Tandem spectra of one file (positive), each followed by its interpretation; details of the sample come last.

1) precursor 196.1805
strong (>30%): 86.096 [C5H12N+ loss of C6H10N2] 111.092 [C6H11N2+ loss of C5H11N] 196.181 [precursor]
medium (5-30%): 72.081 [C4H10N+ loss of C7H12N2] 125.107 [C7H13N2+ loss of C4H9N] 137.107 [C8H13N2+ loss of C3H9N]
weak (<5%): 59.050 69.070 [C5H9+ loss of C6H13N3] 70.065 84.081 87.044 87.100 97.076 112.095 114.091 121.065 133.076 138.111 150.091 151.123 179.081 179.117
Assignment: Tentative composition C11H22N3+. Observed at 24 s.
Possible structures for C11H21N3 [M+H]+ (probability): di(piperidin-1-yl)methanimine, N=C(N1CCCCC1)N1CCCCC1 (23%) | not listed (77%)

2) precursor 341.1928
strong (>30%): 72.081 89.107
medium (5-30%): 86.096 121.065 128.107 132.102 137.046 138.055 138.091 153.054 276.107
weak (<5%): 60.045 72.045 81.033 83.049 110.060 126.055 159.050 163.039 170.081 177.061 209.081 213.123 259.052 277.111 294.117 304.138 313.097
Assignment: Small ions: 138.091 C8H12NO+, 138.055 C7H8NO2+, 137.046 C5H5N4O+, 132.102 C6H14NO2+, 128.107 C7H14NO+, 121.065 C8H9O+, 89.107 C4H13N2+, 86.096 C5H12N+, 72.081 C4H10N+. Often a marker: 86.096 (leucine or isoleucine immonium); isomers are possible. Formula candidates: C14H25N6O4+ 0.37. Observed at 24 s.

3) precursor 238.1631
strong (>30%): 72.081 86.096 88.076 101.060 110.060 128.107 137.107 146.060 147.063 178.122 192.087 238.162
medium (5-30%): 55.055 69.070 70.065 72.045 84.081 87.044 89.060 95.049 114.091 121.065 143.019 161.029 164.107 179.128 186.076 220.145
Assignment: Likely formula C13H20N2O2 ([M+H]+, ion C13H21N2O2+). The selected precursor is its M+1 isotope peak. Observed at 25 s.

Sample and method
Species: Homo sapiens
Acquired on: Q Exactive
Study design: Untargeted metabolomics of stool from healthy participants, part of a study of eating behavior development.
Extract: ethanol-water (9:1)
Method: C18 RP-UHPLC, Q Exactive, positive mode
Clinical group: healthy
Material: stool
Data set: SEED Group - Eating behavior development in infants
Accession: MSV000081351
